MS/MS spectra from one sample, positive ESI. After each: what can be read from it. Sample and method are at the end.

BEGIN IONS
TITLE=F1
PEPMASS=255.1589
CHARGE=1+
57.0704 95 C4H9+
95.0855 59 C7H11+
109.1012 180 C8H13+
125.0961 40 C8H13O+
135.0805 41 C9H11O+
137.0961 61 C9H13O+
139.0753 121 C8H11O2+
149.1326 103 C11H17+
151.1482 108 C11H19+
167.1432 75 C11H19O+ loss of C3H4O3
191.1432 37
193.1588 37
195.1380 999 C12H19O2+ loss of C2H4O2
196.1413 149
255.1592 110 precursor
END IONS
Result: Likely formula C14H22O4 ([M+H]+, ion C14H23O4+). Elutes at 3.3 min.

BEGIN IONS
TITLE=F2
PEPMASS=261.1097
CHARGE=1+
57.0704 28 C4H9+
69.0702 30 C5H9+
81.0701 66 C6H9+
90.9766 49
93.0699 45 C7H9+
95.0855 52 C7H11+
97.0648 17 C6H9O+
105.0334 36 C7H5O+
105.0699 16 C8H9+
107.0854 37 C8H11+
109.1012 38 C8H13+
119.0857 17 C9H11+
121.1011 37 C9H13+
123.0803 31 C8H11O+
133.1012 31 C10H13+
135.1167 36 C10H15+
139.1120 17 C9H15O+
141.0910 29 C8H13O2+
145.1012 32 C11H13+
147.1167 33 C11H15+
159.0287 36
168.0886 32
196.1200 79
214.1294 59
225.1845 24
243.1743 30
243.2105 41
261.1094 999 precursor
END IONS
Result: Tentative composition C13H18NaO4+. This scan alone may not settle the call. Elutes at 3.3 min.

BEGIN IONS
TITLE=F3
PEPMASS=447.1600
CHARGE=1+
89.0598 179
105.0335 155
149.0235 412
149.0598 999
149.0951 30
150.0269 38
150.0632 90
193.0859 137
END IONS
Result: Fragments with one fitting formula: 89.0598 C4H9O2+. Commonly read as 89.0598 (polyethylene glycol unit), though other structures fit. Tentative formulas, best first: C18H27N2O11+ (score 0.27, explains 100%). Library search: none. Elutes at 3.3 min.

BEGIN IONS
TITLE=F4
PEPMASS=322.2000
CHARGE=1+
67.0546 288 C5H7+
69.0703 338 C5H9+
71.0493 366 C4H7O+
71.0858 340 C5H11+
81.0701 558 C6H9+
85.0651 287 C5H9O+
93.0700 517 C7H9+
95.0491 440 C6H7O+
95.0856 723 C7H11+
99.0442 526 C5H7O2+
99.0807 406 C6H11O+
107.0855 462 C8H11+
109.0649 493 C7H9O+
109.1012 411 C8H13+
111.0803 336 C7H11O+
113.0600 474 C6H9O2+
119.0854 278 C9H11+
121.1015 326 C9H13+
123.0805 376 C8H11O+
125.0962 409 C8H13O+
133.1013 382 C10H13+
135.0805 664 C9H11O+
149.0597 999 C9H9O2+
153.0916 326 C9H13O2+
165.0911 289 C10H13O2+
287.1637 313
305.1740 492 C16H26NaO4+ loss of NH3
305.2104 330
END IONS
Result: Tentative composition C16H29NNaO4+. Another ion of the same compound would help confirm this. Elutes at 3.3 min.

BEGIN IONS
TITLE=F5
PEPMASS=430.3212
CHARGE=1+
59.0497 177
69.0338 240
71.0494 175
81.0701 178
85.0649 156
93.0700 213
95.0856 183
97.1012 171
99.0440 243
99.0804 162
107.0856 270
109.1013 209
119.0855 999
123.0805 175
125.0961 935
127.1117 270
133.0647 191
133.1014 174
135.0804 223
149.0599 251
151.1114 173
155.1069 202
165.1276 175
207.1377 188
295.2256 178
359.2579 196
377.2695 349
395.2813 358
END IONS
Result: Fragments with one fitting formula: 133.1014 C10H13+, 119.0855 C9H11+, 109.1013 C8H13+, 107.0856 C8H11+, 97.1012 C7H13+, 95.0856 C7H11+, 93.0700 C7H9+, 81.0701 C6H9+, 59.0497 C3H7O+. Formula: undetermined. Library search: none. Elutes at 3.3 min.

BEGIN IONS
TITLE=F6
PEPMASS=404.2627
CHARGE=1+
67.0546 198 C5H7+
71.0859 542 C5H11+
74.0966 143 C4H12N+
81.0700 324 C6H9+
83.0858 147 C6H11+
93.0700 257 C7H9+
95.0856 270 C7H11+
97.1013 194 C7H13+
99.0805 638 C6H11O+
107.0855 252 C8H11+
109.1013 205 C8H13+
119.0854 141 C9H11+
121.1012 145 C9H13+
125.0961 324 C8H13O+
133.1011 163 C10H13+
135.1169 151 C10H15+
151.1118 301 C10H15O+
161.1328 192 C12H17+
163.1115 196 C11H15O+
173.1175 507 C9H17O3+
179.1435 182 C12H19O+
183.1018 349 C10H15O3+
189.1122 170 C9H17O4+
227.1278 359 C12H19O4+
259.2044 150 C18H27O+
277.2161 459 C18H29O2+
351.2533 999
352.2567 312
END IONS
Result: Tentative composition C20H38NO7+. Another ion of the same compound would help confirm this. Elutes at 3.3 min.

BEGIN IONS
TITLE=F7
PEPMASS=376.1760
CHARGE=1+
81.0701 120 C6H9+
85.0651 94 C5H9O+
93.0699 128 C7H9+
95.0855 193 C7H11+
99.0806 86 C6H11O+
105.0336 177 C7H5O+
107.0859 109 C8H11+
109.1014 105 C8H13+
119.0856 93 C9H11+
121.0282 95 C7H5O2+
121.1014 92 C9H13+
123.0804 142 C8H11O+
125.0598 96 C7H9O2+
125.0962 194 C8H13O+
127.1115 90 C8H15O+
137.0960 129 C9H13O+
149.0598 999 C9H9O2+
150.0633 123
155.1066 219 C9H15O2+
165.0547 406 C9H9O3+
165.0912 280 C10H13O2+
167.1067 166 C10H15O2+
183.1016 953 C10H15O3+
184.1053 94
193.0495 477 C10H9O4+
195.1012 98 C11H15O3+
333.2029 248
341.1968 121
END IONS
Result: Tentative composition C20H26NO6+. This scan alone may not settle the call. Elutes at 3.3 min.

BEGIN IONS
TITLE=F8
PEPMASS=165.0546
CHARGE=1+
105.0335 27 C7H5O+ loss of C2H4O2
106.0368 35
121.0284 518 C7H5O2+ loss of C2H4O
122.0317 43
124.0869 152
165.0547 999 precursor
END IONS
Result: Tentative composition C9H9O3+. Elutes at 3.3 min.

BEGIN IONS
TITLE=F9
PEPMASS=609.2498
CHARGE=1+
67.0546 151 C5H7+
79.0543 145 C6H7+
81.0700 151 C6H9+
91.0540 214 C7H7+
93.0700 198 C7H9+
95.0492 225 C6H7O+
105.0700 390 C8H9+
117.0699 236 C9H9+
119.0858 180 C9H11+
128.0623 134 C10H8+•
129.0699 211 C10H9+
131.0856 139 C10H11+
141.0700 186 C11H9+
143.0856 849 C11H11+
144.0931 139 C11H12+•
147.0802 141 C10H11O+
155.0857 136 C12H11+
157.1011 187 C12H13+
169.1014 379 C13H13+
183.1164 153 C14H15+
227.1438 659 C16H19O+
309.1452 205 C18H22NaO3+
369.1678 180 C20H26NaO5+
429.1891 212 C22H30NaO7+
489.2099 370
549.2307 541 C26H38NaO11+ loss of C2H4O2
550.2321 157
609.2514 999 precursor
END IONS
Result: Likely formula C28H42O13 ([M+Na]+, ion C28H42NaO13+). Elutes at 3.3 min.

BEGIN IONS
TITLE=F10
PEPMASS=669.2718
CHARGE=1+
67.0545 194 C5H7+
79.0543 165 C6H7+
81.0700 146 C6H9+
83.0493 295 C5H7O+
91.0542 210 C7H7+
95.0492 525 C6H7O+
105.0700 160 C8H9+
117.0699 152 C9H9+
119.0854 123 C9H11+
121.0649 128 C8H9O+
129.0698 209 C10H9+
131.0855 173 C10H11+
141.0698 294 C11H9+
143.0856 291 C11H11+
147.0802 138 C10H11O+
157.1013 154 C12H13+
167.0854 165 C13H11+
169.1012 999 C13H13+
185.1324 194 C14H17+
209.1327 149 C16H17+
227.1434 638 C16H19O+
228.1461 123
369.1667 141 C20H26NaO5+
429.1882 175 C22H30NaO7+
489.2103 179 C24H34NaO9+
549.2311 177
609.2510 356 C28H42NaO13+ loss of C2H4O2
669.2722 490 precursor
END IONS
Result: Likely formula C30H46O15 ([M+Na]+, ion C30H46NaO15+). Another ion of the same compound would help confirm this. Elutes at 3.3 min.

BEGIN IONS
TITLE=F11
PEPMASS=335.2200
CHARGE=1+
57.0704 23 C4H9+
67.0546 25 C5H7+
69.0701 23 C5H9+
71.0857 15 C5H11+
81.0701 33 C6H9+
83.0857 23 C6H11+
85.0649 30 C5H9O+
93.0700 23 C7H9+
95.0855 39 C7H11+
97.1013 23 C7H13+
99.0803 20 C6H11O+
107.0855 27 C8H11+
109.1011 22 C8H13+
111.0805 26 C7H11O+
119.0853 15 C9H11+
121.1010 19 C9H13+
123.0802 16 C8H11O+
125.0960 39 C8H13O+
135.1165 14 C10H15+
137.0956 25 C9H13O+
149.0599 29 C9H9O2+
150.0633 18
165.0907 17 C10H13O2+
189.1119 38 C9H17O4+
280.2347 27
317.2087 50 C18H30NaO3+ loss of H2O
318.2112 15
335.2186 999 precursor
END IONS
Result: Tentative composition C18H32NaO4+. Elutes at 3.4 min.

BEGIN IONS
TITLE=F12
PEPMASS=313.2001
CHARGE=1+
55.0547 230 C4H7+
67.0546 287 C5H7+
69.0702 151 C5H9+
71.0858 139 C5H11+
79.0544 153 C6H7+
81.0701 431 C6H9+
83.0857 351 C6H11+
93.0700 246 C7H9+
95.0855 354 C7H11+
97.1012 777 C7H13+
107.0493 142 C7H7O+
107.0855 368 C8H11+
109.1012 297 C8H13+
119.0854 141 C9H11+
121.1012 282 C9H13+
123.0806 133 C8H11O+
123.1167 132 C9H15+
125.0961 999 C8H13O+
133.1012 148 C10H13+
135.1167 219 C10H15+
137.0961 188 C9H13O+
139.1117 129 C9H15O+
153.0911 152 C9H13O2+
163.0755 173 C10H11O2+
189.1121 702 C9H17O4+
252.2321 193
277.2155 457
295.2245 221
END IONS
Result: Tentative composition C17H29O5+. Elutes at 3.4 min.

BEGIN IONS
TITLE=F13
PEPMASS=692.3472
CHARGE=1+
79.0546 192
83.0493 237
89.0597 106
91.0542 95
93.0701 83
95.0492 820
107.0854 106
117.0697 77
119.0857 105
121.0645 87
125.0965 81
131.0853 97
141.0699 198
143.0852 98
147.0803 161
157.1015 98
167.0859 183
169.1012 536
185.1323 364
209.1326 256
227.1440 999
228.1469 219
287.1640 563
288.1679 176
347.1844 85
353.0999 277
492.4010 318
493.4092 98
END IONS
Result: Fragments with one fitting formula: 169.1012 C13H13+, 157.1015 C12H13+, 143.0852 C11H11+, 141.0699 C11H9+, 131.0853 C10H11+, 119.0857 C9H11+, 117.0697 C9H9+, 107.0854 C8H11+, 93.0701 C7H9+, 91.0542 C7H7+, 89.0597 C4H9O2+, 79.0546 C6H7+. Tentative formulas, best first: C30H55NNaO15+ (score 0.12, explains 97%). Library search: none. Elutes at 3.4 min.

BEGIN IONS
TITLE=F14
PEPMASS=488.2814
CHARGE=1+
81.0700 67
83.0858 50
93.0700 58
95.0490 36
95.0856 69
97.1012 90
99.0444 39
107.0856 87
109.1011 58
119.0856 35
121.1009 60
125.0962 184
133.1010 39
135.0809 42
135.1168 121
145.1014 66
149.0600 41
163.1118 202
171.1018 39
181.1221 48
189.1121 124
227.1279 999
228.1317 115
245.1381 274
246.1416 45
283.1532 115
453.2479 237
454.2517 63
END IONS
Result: Fragments with one fitting formula: 145.1014 C11H13+, 135.1168 C10H15+, 121.1009 C9H13+, 109.1011 C8H13+, 107.0856 C8H11+, 97.1012 C7H13+, 95.0856 C7H11+, 93.0700 C7H9+, 83.0858 C6H11+, 81.0700 C6H9+. Formula: undetermined. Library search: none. Elutes at 3.4 min.

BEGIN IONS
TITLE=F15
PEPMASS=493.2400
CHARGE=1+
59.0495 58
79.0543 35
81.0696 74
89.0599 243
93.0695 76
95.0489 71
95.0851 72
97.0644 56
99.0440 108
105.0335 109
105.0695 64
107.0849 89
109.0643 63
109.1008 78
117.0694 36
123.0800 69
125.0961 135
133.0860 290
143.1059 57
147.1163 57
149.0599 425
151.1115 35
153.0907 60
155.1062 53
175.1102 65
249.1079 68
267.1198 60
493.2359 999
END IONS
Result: Fragments with one fitting formula: 109.1008 C8H13+, 105.0695 C8H9+, 95.0851 C7H11+, 93.0695 C7H9+, 89.0599 C4H9O2+, 81.0696 C6H9+, 79.0543 C6H7+, 59.0495 C3H7O+. Commonly read as 89.0599 (polyethylene glycol unit), though other structures fit. Tentative formulas, best first: C21H37N2O11+ (score 0.17, explains 96%). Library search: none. Elutes at 3.4 min.

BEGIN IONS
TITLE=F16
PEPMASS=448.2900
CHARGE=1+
69.0339 189 C4H5O+
81.0701 306 C6H9+
83.0493 171 C5H7O+
83.0857 209 C6H11+
93.0699 240 C7H9+
95.0856 192 C7H11+
97.1012 285 C7H13+
99.0441 182 C5H7O2+
107.0856 299 C8H11+
109.1011 145 C8H13+
119.0857 427 C9H11+
120.0889 131
121.1011 181 C9H13+
123.1169 378 C9H15+
125.0962 435 C8H13O+
133.0648 759 C9H9O+
133.1012 239 C10H13+
135.0805 136 C9H11O+
149.0596 297 C9H9O2+
149.0964 149 C10H13O+
187.1330 256 C10H19O3+
189.1122 310 C9H17O4+
227.1279 999 C12H19O4+
228.1315 128
243.1587 270 C13H23O4+
245.1383 463 C12H21O5+
413.2535 799 C22H37O7+ loss of H2O + NH3
414.2559 194
END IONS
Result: Tentative composition C22H42NO8+. Elutes at 3.4 min.

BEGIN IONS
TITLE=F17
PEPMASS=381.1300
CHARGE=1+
81.0700 163 C6H9+
87.0442 357 C4H7O2+
93.0697 134 C7H9+
95.0492 97 C6H7O+
95.0856 219 C7H11+
99.0440 133 C5H7O2+
99.0804 85 C6H11O+
105.0336 93 C7H5O+
107.0856 110 C8H11+
109.0648 121 C7H9O+
109.1013 130 C8H13+
111.0802 95 C7H11O+
119.0855 90 C9H11+
121.1013 101 C9H13+
123.0802 99 C8H11O+
125.0964 145 C8H13O+
133.1013 86 C10H13+
135.0805 95 C9H11O+
137.0961 78 C9H13O+
145.1011 95 C11H13+
149.0600 136 C9H9O2+
163.0738 217 C8H12NaO2+
195.0999 127 C9H16NaO3+
209.1175 112 C12H17O3+
251.0314 121 C13H8NaO4+
335.2195 128
363.2163 104
381.1309 999 precursor
END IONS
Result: Tentative composition C20H22NaO6+. The call may need more than this one scan. Elutes at 3.4 min.

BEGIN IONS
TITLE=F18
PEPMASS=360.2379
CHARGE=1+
67.0546 340 C5H7+
71.0859 407 C5H11+
81.0700 515 C6H9+
83.0857 298 C6H11+
93.0699 348 C7H9+
95.0856 609 C7H11+
97.1013 399 C7H13+
99.0805 525 C6H11O+
105.0335 709 C7H5O+
107.0855 405 C8H11+
109.1013 432 C8H13+
121.1011 375 C9H13+
123.0804 305 C8H11O+
125.0961 668 C8H13O+
137.0960 341 C9H13O+
149.0598 885 C9H9O2+
153.0910 371 C9H13O2+
153.1273 307 C10H17O+
155.1066 554 C9H15O2+
163.0755 999 C10H11O2+
171.1018 315 C9H15O3+
181.1223 356 C11H17O2+
189.1119 806 C9H17O4+
209.0598 654
209.1172 658
227.1278 595 C12H19O4+
279.1952 335 C17H27O3+ loss of CH7NO3
307.1900 612 C18H27O4+ loss of 2 H2O + NH3
END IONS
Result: Likely formula C18H30O6 ([M+NH4]+, ion C18H34NO6+). Elutes at 3.4 min.

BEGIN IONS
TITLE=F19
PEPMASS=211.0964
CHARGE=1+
81.0701 46 C6H9+
95.0491 43 C6H7O+
99.0441 38
105.0336 576 C7H5O+
106.0368 47
113.0597 148 C6H9O2+ loss of C5H6O2
133.1012 52 C10H13+ loss of CH2O4
149.0598 999 C9H9O2+ loss of C2H6O2
150.0632 111
168.0770 37
193.1222 35
END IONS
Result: [M+H]+ of C11H14O4; a weak lead is 2-(2-Hydroxyethoxy)ethyl benzoate, O=C(OCCOCCO)c1ccccc1 or something close to it. Class: Benzene and substituted derivatives. Elutes at 3.4 min.
Candidates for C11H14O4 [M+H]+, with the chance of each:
  2-(2-Hydroxyethoxy)ethyl benzoate, O=C(OCCOCCO)c1ccccc1: 0.43
  something else: 0.57

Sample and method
Organism or sample type: Homo sapiens
Acquired on: Q Exactive
Study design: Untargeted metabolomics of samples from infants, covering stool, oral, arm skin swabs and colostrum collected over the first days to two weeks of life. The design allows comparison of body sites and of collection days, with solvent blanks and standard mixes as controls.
Run details: extract: ethanol-water (9:1); method: C18 reverse phase, positive ESI, Q Exactive; material: oral cavity swab; time: day 2
Keywords: SEED, untargeted metabolomics, fecal
